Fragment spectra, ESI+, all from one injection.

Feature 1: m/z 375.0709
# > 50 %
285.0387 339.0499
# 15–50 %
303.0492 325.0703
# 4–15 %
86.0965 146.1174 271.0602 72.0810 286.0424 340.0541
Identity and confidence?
Neutral losses: 2 H2O to 339.0499. Low-mass fragments fit 86.0965 C5H12N+, 72.0810 C4H10N+. Ranked ion formulas (unconfirmed): C10H21N2O9P2+ (91% of fragment height). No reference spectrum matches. Retention time: 128 s.

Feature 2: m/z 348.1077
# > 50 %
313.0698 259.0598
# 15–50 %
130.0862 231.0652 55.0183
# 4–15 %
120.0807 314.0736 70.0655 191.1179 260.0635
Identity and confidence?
Neutral losses: H2O + NH3 to 313.0698. Fragment formulas: 313.0698 C17H13O6+, 259.0598 C14H11O5+, 130.0862 C6H12NO2+. Best ion formula, uncertain: C17H18NO7+. Retention time: 127 s.

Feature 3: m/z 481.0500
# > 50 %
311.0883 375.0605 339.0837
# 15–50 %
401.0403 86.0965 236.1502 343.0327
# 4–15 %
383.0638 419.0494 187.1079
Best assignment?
Low-mass fragments fit 86.0965 C5H12N+. Formula: undetermined. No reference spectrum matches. Retention time: 127 s.

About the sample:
Source given for the study: environmental samples
Instrument: Q Exactive
Preparation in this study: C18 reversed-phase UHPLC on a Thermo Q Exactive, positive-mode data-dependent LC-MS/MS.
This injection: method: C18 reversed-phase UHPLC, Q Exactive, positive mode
Dataset: EMP 500 Metabolomics
